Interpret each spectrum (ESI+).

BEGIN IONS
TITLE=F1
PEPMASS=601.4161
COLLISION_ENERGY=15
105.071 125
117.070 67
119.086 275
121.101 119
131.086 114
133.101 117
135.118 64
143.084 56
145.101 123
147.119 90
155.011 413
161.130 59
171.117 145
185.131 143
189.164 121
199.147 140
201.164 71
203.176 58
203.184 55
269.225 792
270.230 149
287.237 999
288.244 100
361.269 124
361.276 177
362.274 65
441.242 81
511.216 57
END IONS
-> Small ions: 171.117 C13H15+, 145.101 C11H13+, 133.101 C10H13+, 131.086 C10H11+, 121.101 C9H13+, 119.086 C9H11+, 117.070 C9H9+, 105.071 C8H9+. The spectrum may be mixed. tR 15.2 min.

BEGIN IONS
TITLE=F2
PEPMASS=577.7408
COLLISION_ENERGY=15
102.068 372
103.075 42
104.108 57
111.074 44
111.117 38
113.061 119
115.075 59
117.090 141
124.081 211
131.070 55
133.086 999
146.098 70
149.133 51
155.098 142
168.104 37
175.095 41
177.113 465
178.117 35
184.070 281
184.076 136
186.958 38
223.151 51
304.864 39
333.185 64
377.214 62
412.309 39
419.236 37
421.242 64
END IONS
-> Small ions: 149.133 C11H17+, 113.061 C6H9O2+, 104.108 C5H14NO+. The spectrum may be mixed. tR 15.2 min.

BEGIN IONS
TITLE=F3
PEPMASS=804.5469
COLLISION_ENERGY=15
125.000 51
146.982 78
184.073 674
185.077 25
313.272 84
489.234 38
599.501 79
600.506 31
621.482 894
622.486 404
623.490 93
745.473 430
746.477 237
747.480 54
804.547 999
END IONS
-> Tentatively the lipid PC 36:4 (C44H80NO8P, [M+Na]+). tR 15.3 min.

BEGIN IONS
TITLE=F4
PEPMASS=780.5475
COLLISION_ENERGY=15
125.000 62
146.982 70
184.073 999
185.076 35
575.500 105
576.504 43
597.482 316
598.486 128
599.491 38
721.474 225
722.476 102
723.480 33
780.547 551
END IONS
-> Fragment formulas: 575.500 C35H68NaO4+, 146.982 C2H5NaO4P+. Best ion formula, uncertain: C42H80NNaO8P+. Likely class: Glycerophospholipids. tR 15.5 min.

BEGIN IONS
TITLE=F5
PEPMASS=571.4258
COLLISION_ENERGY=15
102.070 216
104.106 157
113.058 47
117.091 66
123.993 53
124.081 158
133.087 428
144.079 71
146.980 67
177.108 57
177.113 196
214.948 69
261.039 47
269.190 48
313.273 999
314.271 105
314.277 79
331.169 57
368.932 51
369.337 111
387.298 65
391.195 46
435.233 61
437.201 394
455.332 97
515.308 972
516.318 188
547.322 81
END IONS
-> Small ions: 133.087 C6H13O3+, 104.106 C5H14NO+. Often a marker: 133.087 (polyethylene glycol unit), 104.106 (choline); isomers are possible. tR 15.5 min.

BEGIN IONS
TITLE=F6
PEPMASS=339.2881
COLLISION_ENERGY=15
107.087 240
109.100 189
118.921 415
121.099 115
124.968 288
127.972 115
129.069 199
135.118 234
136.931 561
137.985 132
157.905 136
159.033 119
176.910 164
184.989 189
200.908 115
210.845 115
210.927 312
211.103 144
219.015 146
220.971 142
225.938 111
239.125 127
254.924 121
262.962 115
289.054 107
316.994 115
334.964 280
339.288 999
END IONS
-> Best ion formula, uncertain: C21H39O3+. Some main peaks are unassigned, so the spectrum may be mixed. tR 15.7 min.

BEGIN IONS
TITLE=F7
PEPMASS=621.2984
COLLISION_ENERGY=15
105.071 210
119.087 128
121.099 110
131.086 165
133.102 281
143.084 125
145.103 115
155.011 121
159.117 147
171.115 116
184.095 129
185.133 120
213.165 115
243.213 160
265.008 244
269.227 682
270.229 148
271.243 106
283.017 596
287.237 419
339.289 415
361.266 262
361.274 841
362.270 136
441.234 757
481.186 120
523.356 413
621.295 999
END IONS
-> Small ions: 159.117 C12H15+, 133.102 C10H13+, 131.086 C10H11+. tR 15.7 min.

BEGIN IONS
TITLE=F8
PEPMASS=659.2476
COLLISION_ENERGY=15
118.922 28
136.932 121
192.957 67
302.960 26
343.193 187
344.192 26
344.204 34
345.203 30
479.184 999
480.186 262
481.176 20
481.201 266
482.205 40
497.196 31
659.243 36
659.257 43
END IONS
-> Ranked ion formulas (unconfirmed): C32H46NaO9P2+ (score 0.26, explains 92%). tR 15.8 min.

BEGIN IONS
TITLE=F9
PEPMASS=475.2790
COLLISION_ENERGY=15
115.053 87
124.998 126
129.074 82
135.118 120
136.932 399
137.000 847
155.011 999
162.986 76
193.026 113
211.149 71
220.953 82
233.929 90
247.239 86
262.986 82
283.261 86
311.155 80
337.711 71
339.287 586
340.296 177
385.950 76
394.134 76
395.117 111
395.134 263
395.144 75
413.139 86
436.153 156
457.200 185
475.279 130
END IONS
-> Small ions: 135.118 C10H15+. tR 15.8 min.

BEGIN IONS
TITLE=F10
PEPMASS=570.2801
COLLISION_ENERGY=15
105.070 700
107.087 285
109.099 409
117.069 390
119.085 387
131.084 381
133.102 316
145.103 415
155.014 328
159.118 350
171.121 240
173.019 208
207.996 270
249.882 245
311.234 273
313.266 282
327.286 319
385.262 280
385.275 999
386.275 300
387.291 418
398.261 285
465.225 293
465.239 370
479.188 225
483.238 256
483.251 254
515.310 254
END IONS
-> Probably LPS 22:6, C28H44NO9P, as [M+H]+. tR 15.8 min.

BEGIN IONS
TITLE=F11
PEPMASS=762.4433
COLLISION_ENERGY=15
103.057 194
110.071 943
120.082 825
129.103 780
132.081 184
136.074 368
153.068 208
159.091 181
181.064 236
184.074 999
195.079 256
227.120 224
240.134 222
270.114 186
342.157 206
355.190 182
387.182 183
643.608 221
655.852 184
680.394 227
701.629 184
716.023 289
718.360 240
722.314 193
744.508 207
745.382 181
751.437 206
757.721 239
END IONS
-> Small ions: 159.091 C10H11N2+, 132.081 C9H10N+, 129.103 C6H13N2O+, 120.082 C8H10N+, 110.071 C5H8N3+. Often a marker: 159.091 (tryptophan immonium), 120.082 (phenylalanine immonium), 110.071 (histidine immonium); isomers are possible. The spectrum may be mixed. tR 15.9 min.

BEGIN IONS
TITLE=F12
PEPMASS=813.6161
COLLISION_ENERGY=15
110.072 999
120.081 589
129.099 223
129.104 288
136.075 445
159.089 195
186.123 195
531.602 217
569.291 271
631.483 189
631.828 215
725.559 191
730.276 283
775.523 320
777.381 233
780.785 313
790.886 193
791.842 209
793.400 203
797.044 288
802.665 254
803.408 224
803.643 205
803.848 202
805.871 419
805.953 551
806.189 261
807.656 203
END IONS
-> Small ions: 120.081 C8H10N+. Often a marker: 120.081 (phenylalanine immonium); isomers are possible. The spectrum may be mixed. tR 15.9 min.

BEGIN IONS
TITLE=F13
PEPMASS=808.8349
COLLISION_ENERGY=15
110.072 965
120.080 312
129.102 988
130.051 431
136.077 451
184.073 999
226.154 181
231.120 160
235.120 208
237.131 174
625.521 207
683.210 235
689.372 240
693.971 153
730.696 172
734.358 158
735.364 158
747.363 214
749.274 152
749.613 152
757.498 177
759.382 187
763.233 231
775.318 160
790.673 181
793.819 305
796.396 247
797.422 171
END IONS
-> Small ions: 136.077 C8H10NO+, 120.080 C8H10N+. Often a marker: 136.077 (tyrosine immonium), 120.080 (phenylalanine immonium); isomers are possible. The spectrum may be mixed. tR 15.9 min.

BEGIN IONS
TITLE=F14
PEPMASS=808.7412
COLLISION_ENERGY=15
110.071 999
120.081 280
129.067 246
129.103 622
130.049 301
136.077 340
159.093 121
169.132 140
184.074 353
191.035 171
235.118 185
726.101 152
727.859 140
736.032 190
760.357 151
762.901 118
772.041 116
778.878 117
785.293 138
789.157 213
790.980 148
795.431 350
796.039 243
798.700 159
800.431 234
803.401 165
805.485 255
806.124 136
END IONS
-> Small ions: 130.049 C5H8NO3+, 129.103 C6H13N2O+, 120.081 C8H10N+. Often a marker: 120.081 (phenylalanine immonium); isomers are possible. The spectrum may be mixed. tR 15.9 min.

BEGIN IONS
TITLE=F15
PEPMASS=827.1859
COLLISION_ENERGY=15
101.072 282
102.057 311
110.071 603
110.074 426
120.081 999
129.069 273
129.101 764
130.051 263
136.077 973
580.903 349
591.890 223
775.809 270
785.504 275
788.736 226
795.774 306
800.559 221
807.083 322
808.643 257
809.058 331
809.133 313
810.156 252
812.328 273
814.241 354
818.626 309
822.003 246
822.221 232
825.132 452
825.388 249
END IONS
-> Small ions: 130.051 C5H8NO3+, 120.081 C8H10N+, 110.071 C5H8N3+. Often a marker: 120.081 (phenylalanine immonium), 110.071 (histidine immonium); isomers are possible. The spectrum may be mixed. tR 16.0 min.

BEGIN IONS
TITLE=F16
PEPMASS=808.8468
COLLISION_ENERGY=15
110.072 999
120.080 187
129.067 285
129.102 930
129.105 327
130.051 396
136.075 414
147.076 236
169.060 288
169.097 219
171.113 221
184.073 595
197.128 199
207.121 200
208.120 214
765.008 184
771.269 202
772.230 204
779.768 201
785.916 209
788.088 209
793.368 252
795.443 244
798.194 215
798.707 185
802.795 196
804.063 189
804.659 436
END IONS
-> Small ions: 169.060 C7H9N2O3+, 147.076 C5H11N2O3+, 130.051 C5H8NO3+, 120.080 C8H10N+. Often a marker: 120.080 (phenylalanine immonium); isomers are possible. The spectrum may be mixed. tR 16.0 min.

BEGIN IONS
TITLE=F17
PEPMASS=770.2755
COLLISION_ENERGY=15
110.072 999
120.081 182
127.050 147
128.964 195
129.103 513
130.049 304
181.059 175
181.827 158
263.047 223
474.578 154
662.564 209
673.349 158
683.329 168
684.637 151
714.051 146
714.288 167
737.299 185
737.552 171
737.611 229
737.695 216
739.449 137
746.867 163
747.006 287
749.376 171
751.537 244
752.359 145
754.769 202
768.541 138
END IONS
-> Small ions: 130.049 C5H8NO3+, 129.103 C6H13N2O+, 127.050 C5H7N2O2+, 120.081 C8H10N+. Often a marker: 120.081 (phenylalanine immonium); isomers are possible. The spectrum may be mixed. tR 16.1 min.

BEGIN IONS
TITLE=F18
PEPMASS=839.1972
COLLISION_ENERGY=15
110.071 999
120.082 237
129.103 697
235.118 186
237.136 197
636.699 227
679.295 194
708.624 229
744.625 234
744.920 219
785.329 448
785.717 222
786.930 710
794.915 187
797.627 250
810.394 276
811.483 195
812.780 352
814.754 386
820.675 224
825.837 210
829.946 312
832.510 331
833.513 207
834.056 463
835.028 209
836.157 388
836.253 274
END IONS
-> Small ions: 110.071 C5H8N3+. Often a marker: 110.071 (histidine immonium); isomers are possible. The spectrum may be mixed. tR 16.1 min.

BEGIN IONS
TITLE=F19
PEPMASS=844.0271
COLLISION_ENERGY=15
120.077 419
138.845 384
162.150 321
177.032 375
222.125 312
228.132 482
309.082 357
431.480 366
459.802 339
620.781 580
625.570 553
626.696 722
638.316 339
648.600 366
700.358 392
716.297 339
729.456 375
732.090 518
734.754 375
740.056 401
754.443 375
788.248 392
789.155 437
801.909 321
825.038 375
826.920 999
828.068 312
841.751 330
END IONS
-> Small ions: 162.150 C8H20NO2+. The spectrum may be mixed. tR 16.3 min.

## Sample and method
Mass spectrometer: Waters SYNAPT G2-S
